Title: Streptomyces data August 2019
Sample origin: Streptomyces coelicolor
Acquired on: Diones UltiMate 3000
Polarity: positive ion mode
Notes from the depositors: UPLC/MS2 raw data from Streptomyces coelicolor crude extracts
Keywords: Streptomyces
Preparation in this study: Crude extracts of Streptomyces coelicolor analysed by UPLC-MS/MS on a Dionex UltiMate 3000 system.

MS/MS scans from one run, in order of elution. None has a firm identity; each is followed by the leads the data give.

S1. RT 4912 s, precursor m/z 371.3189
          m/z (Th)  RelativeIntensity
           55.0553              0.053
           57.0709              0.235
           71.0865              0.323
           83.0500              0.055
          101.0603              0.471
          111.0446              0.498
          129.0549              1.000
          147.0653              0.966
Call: Fragments: 147.0653 C6H11O4+, 129.0549 C6H9O3+, 111.0446 C6H7O2+, 101.0603 C5H9O2+. Likely Di(2-ethylhexyl) adipate, CCCCC(CC)COC(=O)CCCCC(=O)OCC(CC)CCCC (C22H42O4, [M+H]+). (p = 0.89).
Ranked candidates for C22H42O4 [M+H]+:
Di(2-ethylhexyl) adipate, CCCCC(CC)COC(=O)CCCCC(=O)OCC(CC)CCCC: 0.89
none of these: 0.11

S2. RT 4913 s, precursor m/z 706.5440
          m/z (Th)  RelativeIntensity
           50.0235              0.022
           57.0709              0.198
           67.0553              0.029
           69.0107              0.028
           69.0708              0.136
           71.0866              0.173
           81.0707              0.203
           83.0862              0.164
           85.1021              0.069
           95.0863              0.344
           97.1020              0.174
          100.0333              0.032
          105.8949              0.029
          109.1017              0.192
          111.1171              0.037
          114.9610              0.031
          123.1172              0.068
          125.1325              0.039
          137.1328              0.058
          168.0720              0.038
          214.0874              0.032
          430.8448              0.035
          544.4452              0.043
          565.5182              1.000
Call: Fragments: 109.1017 C8H13+, 95.0863 C7H11+, 81.0707 C6H9+, 57.0709 C4H9+. The ion is C38H77NO8P+. Likely class: Glycerophospholipids. (p = 0.98)

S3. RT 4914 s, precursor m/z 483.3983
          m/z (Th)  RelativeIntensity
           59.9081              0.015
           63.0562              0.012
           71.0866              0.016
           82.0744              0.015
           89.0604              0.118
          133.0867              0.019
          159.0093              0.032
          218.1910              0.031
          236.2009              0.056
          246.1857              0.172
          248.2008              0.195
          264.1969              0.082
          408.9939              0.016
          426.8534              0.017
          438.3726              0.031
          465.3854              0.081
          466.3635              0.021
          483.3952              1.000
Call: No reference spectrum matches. Formula: undetermined. Low-mass fragments fit 133.0867 C6H13O3+, 89.0604 C4H9O2+.

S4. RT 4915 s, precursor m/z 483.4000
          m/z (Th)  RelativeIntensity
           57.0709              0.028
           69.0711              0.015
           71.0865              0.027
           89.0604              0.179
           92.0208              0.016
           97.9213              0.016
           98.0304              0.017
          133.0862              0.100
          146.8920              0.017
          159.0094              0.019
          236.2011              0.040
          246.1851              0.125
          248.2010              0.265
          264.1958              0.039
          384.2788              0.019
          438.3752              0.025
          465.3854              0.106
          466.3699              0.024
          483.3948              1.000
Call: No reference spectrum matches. Formula: undetermined. Low-mass fragments fit 89.0604 C4H9O2+, 71.0865 C5H11+.

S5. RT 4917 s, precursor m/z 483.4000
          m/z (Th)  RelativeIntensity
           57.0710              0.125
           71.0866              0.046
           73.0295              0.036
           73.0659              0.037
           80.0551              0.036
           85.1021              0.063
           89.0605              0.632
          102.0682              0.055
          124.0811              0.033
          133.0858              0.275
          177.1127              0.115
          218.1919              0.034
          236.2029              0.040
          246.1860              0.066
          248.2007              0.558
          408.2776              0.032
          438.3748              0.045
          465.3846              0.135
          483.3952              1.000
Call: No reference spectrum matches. Formula: undetermined. Low-mass fragments fit 89.0605 C4H9O2+, 85.1021 C6H13+.

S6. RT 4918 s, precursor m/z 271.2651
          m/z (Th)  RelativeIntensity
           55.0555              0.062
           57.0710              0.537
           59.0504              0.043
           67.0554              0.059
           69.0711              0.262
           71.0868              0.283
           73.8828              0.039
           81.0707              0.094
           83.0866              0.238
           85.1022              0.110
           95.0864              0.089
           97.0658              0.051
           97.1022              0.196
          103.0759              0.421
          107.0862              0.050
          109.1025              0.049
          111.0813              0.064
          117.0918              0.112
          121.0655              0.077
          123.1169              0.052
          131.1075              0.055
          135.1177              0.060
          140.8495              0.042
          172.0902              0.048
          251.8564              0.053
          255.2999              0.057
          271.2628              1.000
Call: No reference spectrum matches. Formula: undetermined. Low-mass fragments fit 131.1075 C7H15O2+, 117.0918 C6H13O2+, 103.0759 C5H11O2+, 97.1022 C7H13+.

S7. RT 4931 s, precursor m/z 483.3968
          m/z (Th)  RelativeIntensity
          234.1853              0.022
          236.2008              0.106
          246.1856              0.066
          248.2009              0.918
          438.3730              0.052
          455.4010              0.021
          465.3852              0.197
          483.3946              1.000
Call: The ion is C31H51N2O2+. A better scan would help confirm this.

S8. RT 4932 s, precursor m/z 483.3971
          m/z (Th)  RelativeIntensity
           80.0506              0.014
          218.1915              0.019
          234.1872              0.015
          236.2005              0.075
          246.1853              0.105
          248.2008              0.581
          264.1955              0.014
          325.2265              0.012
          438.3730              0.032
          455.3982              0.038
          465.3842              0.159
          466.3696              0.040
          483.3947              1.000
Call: The ion is C31H51N2O2+. A better scan would help confirm this.

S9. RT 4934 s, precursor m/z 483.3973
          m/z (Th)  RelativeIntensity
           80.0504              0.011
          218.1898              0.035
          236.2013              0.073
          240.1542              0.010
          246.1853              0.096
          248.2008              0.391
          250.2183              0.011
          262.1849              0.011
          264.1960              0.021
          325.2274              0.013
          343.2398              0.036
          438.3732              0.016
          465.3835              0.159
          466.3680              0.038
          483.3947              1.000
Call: The ion is C31H51N2O2+. A better scan would help confirm this.

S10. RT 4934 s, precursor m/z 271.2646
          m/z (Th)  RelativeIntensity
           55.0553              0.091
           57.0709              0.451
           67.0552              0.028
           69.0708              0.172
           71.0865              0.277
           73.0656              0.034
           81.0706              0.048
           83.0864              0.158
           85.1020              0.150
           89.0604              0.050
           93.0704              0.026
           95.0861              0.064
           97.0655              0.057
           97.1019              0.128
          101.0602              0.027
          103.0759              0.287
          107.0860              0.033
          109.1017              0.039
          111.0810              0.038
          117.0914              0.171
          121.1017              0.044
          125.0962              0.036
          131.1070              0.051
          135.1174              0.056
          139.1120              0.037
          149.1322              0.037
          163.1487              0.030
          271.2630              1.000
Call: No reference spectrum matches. Formula: undetermined. Low-mass fragments fit 131.1070 C7H15O2+, 117.0914 C6H13O2+, 103.0759 C5H11O2+, 97.1019 C7H13+, 89.0604 C4H9O2+, 85.1020 C6H13+, 83.0864 C6H11+, 71.0865 C5H11+.

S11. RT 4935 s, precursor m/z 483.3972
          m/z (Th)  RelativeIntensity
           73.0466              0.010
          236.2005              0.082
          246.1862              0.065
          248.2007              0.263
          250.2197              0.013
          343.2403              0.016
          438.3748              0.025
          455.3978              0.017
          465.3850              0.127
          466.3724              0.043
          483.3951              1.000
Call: The ion is C31H51N2O2+. A better scan would help confirm this.

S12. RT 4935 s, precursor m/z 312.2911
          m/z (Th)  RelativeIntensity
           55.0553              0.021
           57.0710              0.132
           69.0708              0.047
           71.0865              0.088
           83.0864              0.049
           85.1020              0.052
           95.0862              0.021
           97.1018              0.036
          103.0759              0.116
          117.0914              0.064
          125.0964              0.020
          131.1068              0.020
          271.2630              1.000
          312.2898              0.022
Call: Ion formula probably C19H38NO2+.

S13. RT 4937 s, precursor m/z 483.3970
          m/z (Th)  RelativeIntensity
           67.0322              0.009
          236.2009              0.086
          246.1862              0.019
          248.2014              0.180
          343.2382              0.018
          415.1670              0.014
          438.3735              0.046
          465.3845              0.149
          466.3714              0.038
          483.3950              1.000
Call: Ion formula probably C31H51N2O2+. A better scan would help confirm this.

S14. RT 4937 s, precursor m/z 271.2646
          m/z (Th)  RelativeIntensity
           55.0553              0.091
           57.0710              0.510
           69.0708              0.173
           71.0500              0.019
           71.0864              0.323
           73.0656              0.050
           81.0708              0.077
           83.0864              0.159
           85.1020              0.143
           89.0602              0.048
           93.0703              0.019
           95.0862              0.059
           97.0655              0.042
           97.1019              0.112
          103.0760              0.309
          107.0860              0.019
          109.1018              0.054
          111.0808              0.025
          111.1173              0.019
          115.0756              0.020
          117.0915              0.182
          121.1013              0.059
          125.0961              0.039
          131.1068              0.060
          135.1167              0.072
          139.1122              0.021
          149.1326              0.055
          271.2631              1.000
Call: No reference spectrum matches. Formula: undetermined. Low-mass fragments fit 117.0915 C6H13O2+, 103.0760 C5H11O2+, 97.1019 C7H13+, 85.1020 C6H13+, 83.0864 C6H11+, 73.0656 C4H9O+, 71.0864 C5H11+, 69.0708 C5H9+.

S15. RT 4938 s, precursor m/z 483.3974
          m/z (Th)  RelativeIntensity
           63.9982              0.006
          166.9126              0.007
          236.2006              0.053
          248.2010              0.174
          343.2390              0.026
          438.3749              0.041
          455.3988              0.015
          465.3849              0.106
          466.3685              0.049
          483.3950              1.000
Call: The ion is C31H51N2O2+. A better scan would help confirm this.

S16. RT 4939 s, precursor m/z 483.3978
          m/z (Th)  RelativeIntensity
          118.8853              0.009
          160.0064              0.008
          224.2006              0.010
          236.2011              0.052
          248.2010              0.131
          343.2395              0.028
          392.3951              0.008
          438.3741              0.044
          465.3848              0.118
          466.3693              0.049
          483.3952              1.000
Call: Ion formula probably C31H51N2O2+. A better scan would help confirm this.

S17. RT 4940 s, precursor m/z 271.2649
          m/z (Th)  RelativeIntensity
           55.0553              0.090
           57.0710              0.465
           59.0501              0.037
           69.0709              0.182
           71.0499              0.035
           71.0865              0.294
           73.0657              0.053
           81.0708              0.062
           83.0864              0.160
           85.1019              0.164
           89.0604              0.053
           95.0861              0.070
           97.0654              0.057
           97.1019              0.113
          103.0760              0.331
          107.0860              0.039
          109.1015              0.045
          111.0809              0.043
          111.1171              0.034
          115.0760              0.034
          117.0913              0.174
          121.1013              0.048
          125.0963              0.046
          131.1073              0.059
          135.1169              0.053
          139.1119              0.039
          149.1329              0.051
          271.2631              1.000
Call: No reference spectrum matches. Formula: undetermined. Low-mass fragments fit 131.1073 C7H15O2+, 117.0913 C6H13O2+, 103.0760 C5H11O2+, 97.1019 C7H13+, 89.0604 C4H9O2+, 85.1019 C6H13+, 83.0864 C6H11+, 71.0865 C5H11+.

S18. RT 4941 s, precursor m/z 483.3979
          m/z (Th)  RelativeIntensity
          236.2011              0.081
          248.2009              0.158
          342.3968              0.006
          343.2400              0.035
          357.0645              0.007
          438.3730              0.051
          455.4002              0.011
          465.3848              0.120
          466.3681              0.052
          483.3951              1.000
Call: The ion is C31H51N2O2+. A better scan would help confirm this.

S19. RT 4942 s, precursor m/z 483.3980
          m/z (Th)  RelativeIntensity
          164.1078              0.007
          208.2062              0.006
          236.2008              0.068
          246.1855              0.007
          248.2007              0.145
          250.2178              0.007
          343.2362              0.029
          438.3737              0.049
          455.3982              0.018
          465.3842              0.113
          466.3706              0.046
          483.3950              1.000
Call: The ion is C31H51N2O2+. A better scan would help confirm this.
